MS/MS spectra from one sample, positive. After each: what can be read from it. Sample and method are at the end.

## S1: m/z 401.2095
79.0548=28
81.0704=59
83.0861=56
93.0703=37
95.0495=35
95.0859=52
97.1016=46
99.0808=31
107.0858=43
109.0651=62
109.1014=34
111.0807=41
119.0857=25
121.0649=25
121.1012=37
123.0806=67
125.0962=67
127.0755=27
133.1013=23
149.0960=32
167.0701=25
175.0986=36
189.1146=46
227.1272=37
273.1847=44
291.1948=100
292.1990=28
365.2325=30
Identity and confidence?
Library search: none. Tentative formulas, best first: C19H33N2O5S+ 0.18. Neutral losses: HCl to 365.2325. Small ions: 133.1013 C10H13+, 127.0755 C7H11O2+, 121.1012 C9H13+, 121.0649 C8H9O+, 119.0857 C9H11+, 111.0807 C7H11O+, 109.1014 C8H13+, 109.0651 C7H9O+, 107.0858 C8H11+, 99.0808 C6H11O+, 97.1016 C7H13+, 95.0859 C7H11+, 95.0495 C6H7O+, 93.0703 C7H9+, 83.0861 C6H11+, 81.0704 C6H9+, 79.0548 C6H7+. RT = 3.9 min

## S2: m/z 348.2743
81.0704=19 <C6H9+>
85.1018=19 <C6H13+>
93.0705=21 <C7H9+>
95.0860=35 <C7H11+>
97.0653=11 <C6H9O+>
97.1017=9 <C7H13+>
99.0808=12 <C6H11O+>
105.0704=13 <C8H9+>
107.0858=21 <C8H11+>
109.1016=12 <C8H13+>
113.0963=41 <C7H13O+>
121.1013=27 <C9H13+>
125.0977=11
133.1014=11 <C10H13+>
139.1118=21 <C9H15O+>
147.1167=18 <C11H15+>
149.0979=12
151.1138=10
155.1066=12 <C9H15O2+>
157.1223=13 <C9H17O2+>
165.1297=17
185.1172=19 <C10H17O3+>
203.1309=12
211.1326=11
277.2159=41 <C18H29O2+ (loss of H9NO3)>
278.2245=10 <C18H30O2+•>
295.2263=100 <C18H31O3+ (loss of 2 H2O + NH3)>
296.2296=28
What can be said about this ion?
A weak lead: FA 18:1;O3, C18H34O5, [M+NH4]+. Estimated probability 0.57. RT = 4.5 min

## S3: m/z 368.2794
79.0549=4 <C6H7+>
81.0705=9 <C6H9+>
83.0862=4 <C6H11+>
85.1018=5 <C6H13+>
93.0703=7 <C7H9+>
95.0496=3 <C6H7O+>
95.0860=13 <C7H11+>
97.1016=4 <C7H13+>
99.0808=4 <C6H11O+>
105.0703=3 <C8H9+>
107.0858=5 <C8H11+>
109.1015=7 <C8H13+>
121.1014=8 <C9H13+>
125.0963=4
133.1014=3 <C10H13+>
135.1185=3
139.1115=6 <C9H15O+>
147.1186=4
154.1224=3 <C9H16NO+>
165.0932=3
227.1275=5 <C12H19O4+>
276.2319=4 <C18H30NO+ (loss of C3H8O3)>
277.2206=7
308.2581=16 <C19H34NO2+ (loss of C2H4O2)>
309.2677=4
327.0777=27
328.0811=5
368.2793=100 <C21H38NO4+ precursor>
Annotation?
Best ion formula, uncertain: C21H38NO4+. Estimated probability 0.63. RT = 5.5 min

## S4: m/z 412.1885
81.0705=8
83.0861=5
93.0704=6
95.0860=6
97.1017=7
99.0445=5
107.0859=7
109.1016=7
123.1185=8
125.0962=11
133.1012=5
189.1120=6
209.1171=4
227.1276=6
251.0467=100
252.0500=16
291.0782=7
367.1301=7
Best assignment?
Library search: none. Tentative formulas, best first: C20H31NO6P+ 0.26. Small ions: 133.1012 C10H13+, 109.1016 C8H13+, 107.0859 C8H11+, 97.1017 C7H13+, 95.0860 C7H11+, 93.0704 C7H9+, 83.0861 C6H11+, 81.0705 C6H9+. RT = 4.4 min

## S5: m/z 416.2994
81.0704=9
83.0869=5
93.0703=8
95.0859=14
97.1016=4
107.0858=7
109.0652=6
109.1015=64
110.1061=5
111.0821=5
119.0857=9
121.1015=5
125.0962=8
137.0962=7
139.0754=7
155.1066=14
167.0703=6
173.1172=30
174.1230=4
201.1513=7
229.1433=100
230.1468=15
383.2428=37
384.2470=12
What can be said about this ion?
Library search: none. Tentative formulas, best first: C22H42NO6+ 0.20. Small ions: 137.0962 C9H13O+, 121.1015 C9H13+, 119.0857 C9H11+, 109.1015 C8H13+, 109.0652 C7H9O+, 107.0858 C8H11+, 95.0859 C7H11+, 93.0703 C7H9+, 81.0704 C6H9+. RT = 4.6 min

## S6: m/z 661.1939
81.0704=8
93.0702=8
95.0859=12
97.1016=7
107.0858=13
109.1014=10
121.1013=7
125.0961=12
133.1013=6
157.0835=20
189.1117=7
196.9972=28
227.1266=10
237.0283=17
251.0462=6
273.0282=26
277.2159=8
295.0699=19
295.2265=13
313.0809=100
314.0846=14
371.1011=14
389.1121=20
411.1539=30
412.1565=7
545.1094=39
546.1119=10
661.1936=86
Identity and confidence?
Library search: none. No formula scored well. Small ions: 133.1013 C10H13+, 121.1013 C9H13+, 109.1014 C8H13+, 107.0858 C8H11+, 97.1016 C7H13+, 95.0859 C7H11+, 93.0702 C7H9+, 81.0704 C6H9+. RT = 5.1 min

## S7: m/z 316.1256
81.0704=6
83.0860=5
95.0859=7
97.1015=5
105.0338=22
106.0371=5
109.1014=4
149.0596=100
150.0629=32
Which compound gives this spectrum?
[M+H]+ of C18H18O5; a weak lead is Diethylene glycol dibenzoate, O=C(OCCOCCOC(=O)c1ccccc1)c1ccccc1 or something close to it. What was isolated is the M+1 isotope of that ion. Estimated probability 0.51. RT = 5.1 min

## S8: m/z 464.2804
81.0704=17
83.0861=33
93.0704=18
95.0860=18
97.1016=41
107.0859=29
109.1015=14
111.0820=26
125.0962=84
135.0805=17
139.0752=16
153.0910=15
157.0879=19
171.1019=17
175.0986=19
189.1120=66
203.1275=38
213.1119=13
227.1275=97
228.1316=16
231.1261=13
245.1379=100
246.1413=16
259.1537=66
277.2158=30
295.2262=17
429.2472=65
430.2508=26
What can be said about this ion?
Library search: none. No formula scored well. Small ions: 171.1019 C9H15O3+, 135.0805 C9H11O+, 109.1015 C8H13+, 107.0859 C8H11+, 97.1016 C7H13+, 95.0860 C7H11+, 93.0704 C7H9+, 83.0861 C6H11+, 81.0704 C6H9+. RT = 4.6 min

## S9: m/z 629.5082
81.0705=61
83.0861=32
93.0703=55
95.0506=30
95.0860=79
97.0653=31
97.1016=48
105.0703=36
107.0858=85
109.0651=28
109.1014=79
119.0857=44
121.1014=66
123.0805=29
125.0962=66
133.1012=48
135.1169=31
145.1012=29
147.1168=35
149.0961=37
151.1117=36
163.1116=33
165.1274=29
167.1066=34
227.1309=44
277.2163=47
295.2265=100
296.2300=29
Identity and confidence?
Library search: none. Tentative formulas, best first: C35H69N2O7+ 0.21. Small ions: 149.0961 C10H13O+, 147.1168 C11H15+, 145.1012 C11H13+, 135.1169 C10H15+, 133.1012 C10H13+, 121.1014 C9H13+, 119.0857 C9H11+, 109.1014 C8H13+, 109.0651 C7H9O+, 107.0858 C8H11+, 105.0703 C8H9+, 97.1016 C7H13+, 97.0653 C6H9O+, 95.0860 C7H11+, 93.0703 C7H9+, 83.0861 C6H11+, 81.0705 C6H9+. RT = 5.1 min

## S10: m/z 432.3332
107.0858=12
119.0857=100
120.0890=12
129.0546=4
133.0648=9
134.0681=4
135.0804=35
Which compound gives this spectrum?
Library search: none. Tentative formulas, best first: C23H46NO6+ 0.22. Small ions: 119.0857 C9H11+, 107.0858 C8H11+. RT = 4.9 min

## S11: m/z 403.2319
79.0549=19 <C6H7+>
81.0705=29 <C6H9+>
83.0869=25
95.0860=30 <C7H11+>
97.0652=13 <C6H9O+>
97.1016=35 <C7H13+>
105.0702=14 <C8H9+>
107.0858=21 <C8H11+>
111.0808=17 <C7H11O+>
123.0806=100
125.0962=52
141.0909=27 <C8H13O2+>
143.0702=26 <C7H11O3+>
151.0753=39 <C9H11O2+>
169.0858=20 <C9H13O3+>
175.0966=25 <C8H15O4+>
187.0965=38 <C9H15O4+>
189.1121=26 <C9H17O4+>
213.1118=34 <C11H17O4+>
217.1075=26 <C10H17O5+>
217.1467=52
227.1275=47 <C12H19O4+>
231.1262=23
243.1225=67 <C12H19O5+>
245.1380=30 <C12H21O5+>
367.2083=13
385.2212=34 <C20H33O7+ (loss of H2O)>
387.2008=33 <C19H31O8+ (loss of CH4)>
Which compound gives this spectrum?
Best ion formula, uncertain: C20H35O8+. This scan alone may not settle the call. Estimated probability 0.78. RT = 3.6 min

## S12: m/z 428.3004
79.0548=7 <C6H7+>
81.0704=15 <C6H9+>
93.0703=13 <C7H9+>
95.0506=7
95.0859=19 <C7H11+>
97.1015=7 <C7H13+>
99.0444=7 <C5H7O2+>
99.0808=8 <C6H11O+>
105.0702=7 <C8H9+>
107.0858=15 <C8H11+>
109.1013=12 <C8H13+>
113.0976=7
119.0857=8 <C9H11+>
121.1012=13 <C9H13+>
125.0976=13
133.1011=7 <C10H13+>
135.1169=9 <C10H15+>
139.1115=10 <C9H15O+>
147.1166=9 <C11H15+>
151.1117=7 <C10H15O+>
165.1273=7 <C11H17O+>
276.2319=8 <C18H30NO+>
277.2206=22
294.2420=9 <C18H32NO2+>
295.2315=17
368.2788=10 <C21H38NO4+ (loss of C2H4O2)>
410.2895=7 <C23H40NO5+ (loss of H2O)>
428.3001=100 <C23H42NO6+ precursor>
Which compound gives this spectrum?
The ion is C23H42NO6+. This scan alone may not settle the call. Estimated probability 0.95. RT = 4.8 min

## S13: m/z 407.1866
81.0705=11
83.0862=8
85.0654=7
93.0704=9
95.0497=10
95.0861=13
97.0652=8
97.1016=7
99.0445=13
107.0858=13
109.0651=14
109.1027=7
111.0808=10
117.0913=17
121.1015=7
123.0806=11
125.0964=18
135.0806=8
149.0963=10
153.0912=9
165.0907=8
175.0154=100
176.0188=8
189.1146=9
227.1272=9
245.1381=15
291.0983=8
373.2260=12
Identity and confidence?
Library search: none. No formula scored well. Small ions: 149.0963 C10H13O+, 135.0806 C9H11O+, 121.1015 C9H13+, 117.0913 C6H13O2+, 111.0808 C7H11O+, 109.0651 C7H9O+, 107.0858 C8H11+, 99.0445 C5H7O2+, 97.1016 C7H13+, 97.0652 C6H9O+, 95.0861 C7H11+, 95.0497 C6H7O+, 93.0704 C7H9+, 85.0654 C5H9O+, 83.0862 C6H11+, 81.0705 C6H9+. RT = 3.7 min

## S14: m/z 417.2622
79.0548=26 <C6H7+>
81.0704=39 <C6H9+>
83.0497=23 <C5H7O+>
83.0861=20 <C6H11+>
85.0298=31
93.0703=43 <C7H9+>
95.0495=25 <C6H7O+>
95.0860=49 <C7H11+>
97.1016=22 <C7H13+>
99.0818=22
105.0338=70 <C7H5O+>
105.0703=18 <C8H9+>
107.0858=35 <C8H11+>
109.1014=44 <C8H13+>
119.0857=24 <C9H11+>
121.1013=40 <C9H13+>
125.0977=29
133.1012=20 <C10H13+>
135.1186=18
139.1116=100 <C9H15O+>
147.1168=19 <C11H15+>
151.1117=23 <C10H15O+>
193.1224=21 <C12H17O2+>
211.1324=19 <C12H19O3+>
227.1273=23 <C12H19O4+>
277.2159=45 <C18H29O2+>
295.2263=40 <C18H31O3+>
417.2668=36 <C25H37O5+ precursor>
What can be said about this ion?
Best ion formula, uncertain: C25H37O5+. Estimated probability 0.68. RT = 5.1 min

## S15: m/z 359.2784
81.0704=25 <C6H9+>
85.1017=31 <C6H13+>
93.0703=20 <C7H9+>
95.0859=30 <C7H11+>
97.1015=14 <C7H13+>
99.0808=15 <C6H11O+>
107.0858=21 <C8H11+>
109.1014=13 <C8H13+>
113.0963=41 <C7H13O+>
121.1013=39 <C9H13+>
125.0961=16
139.1116=30 <C9H15O+>
141.1272=11 <C9H17O+>
147.1166=16 <C11H15+>
149.0596=44 <C9H9O2+>
149.0959=17 <C10H13O+>
155.1064=12 <C9H15O2+>
165.1273=22 <C11H17O+>
183.1378=16 <C11H19O2+>
185.1173=15 <C10H17O3+>
231.1586=10 <C12H23O4+>
259.2052=10 <C18H27O+>
277.2158=100 <C18H29O2+ (loss of C2H10O3)>
278.2191=24
295.2263=44 <C18H31O3+ (loss of C2H8O2)>
296.2296=11
323.2575=37 <C20H35O3+ (loss of 2 H2O)>
324.2613=11
What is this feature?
A weak lead: FA 18:1;O3 ethyl ester, C20H38O5, [M+H]+. Estimated probability 0.51. RT = 5.1 min

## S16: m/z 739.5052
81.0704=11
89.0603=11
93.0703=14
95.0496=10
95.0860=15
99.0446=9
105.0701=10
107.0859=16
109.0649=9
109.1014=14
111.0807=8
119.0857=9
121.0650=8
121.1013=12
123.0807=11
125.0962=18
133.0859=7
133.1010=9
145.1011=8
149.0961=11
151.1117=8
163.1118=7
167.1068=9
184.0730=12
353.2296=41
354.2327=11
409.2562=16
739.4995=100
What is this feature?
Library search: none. No formula scored well. Small ions: 145.1011 C11H13+, 133.1010 C10H13+, 121.1013 C9H13+, 121.0650 C8H9O+, 119.0857 C9H11+, 111.0807 C7H11O+, 109.1014 C8H13+, 109.0649 C7H9O+, 107.0859 C8H11+, 105.0701 C8H9+, 99.0446 C5H7O2+, 95.0860 C7H11+, 95.0496 C6H7O+, 93.0703 C7H9+, 89.0603 C4H9O2+, 81.0704 C6H9+. RT = 5.2 min

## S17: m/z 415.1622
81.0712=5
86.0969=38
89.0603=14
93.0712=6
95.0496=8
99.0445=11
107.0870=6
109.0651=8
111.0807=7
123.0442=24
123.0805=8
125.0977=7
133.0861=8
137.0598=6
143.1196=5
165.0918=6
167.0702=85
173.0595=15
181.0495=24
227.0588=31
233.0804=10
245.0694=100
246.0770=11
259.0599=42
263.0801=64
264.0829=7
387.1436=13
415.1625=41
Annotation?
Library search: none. No formula scored well. Small ions: 165.0918 C10H13O2+, 133.0861 C6H13O3+, 123.0442 C7H7O2+, 111.0807 C7H11O+, 109.0651 C7H9O+, 99.0445 C5H7O2+, 95.0496 C6H7O+, 89.0603 C4H9O2+, 86.0969 C5H12N+. RT = 2.9 min

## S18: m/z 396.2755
79.0548=14 <C6H7+>
81.0704=37 <C6H9+>
83.0861=14 <C6H11+>
85.0290=23 <C4H5O2+>
89.0602=28
93.0713=27
95.0505=15
95.0859=32 <C7H11+>
97.0652=23 <C6H9O+>
97.1015=13 <C7H13+>
99.0808=16 <C6H11O+>
105.0702=13 <C8H9+>
107.0858=27 <C8H11+>
109.0651=29 <C7H9O+>
109.1015=27 <C8H13+>
119.0871=18
121.1014=28 <C9H13+>
123.0805=32
125.0961=22
133.0860=19
133.1028=19
135.1169=18 <C10H15+>
142.9386=20
147.1167=13 <C11H15+>
355.1522=100
356.1555=22
357.1484=16
396.2777=50 <C22H38NO5+ precursor>
What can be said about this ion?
Best ion formula, uncertain: C22H38NO5+. Estimated probability 0.83. RT = 5.2 min

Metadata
Listed for the study as a whole: Homo sapiens, environmental samples
Instrument: Orbitrap (Q-Exactive)
Preparation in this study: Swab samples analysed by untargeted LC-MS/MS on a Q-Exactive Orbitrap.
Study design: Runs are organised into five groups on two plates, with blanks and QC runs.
Sample metadata: material: swab
Accession: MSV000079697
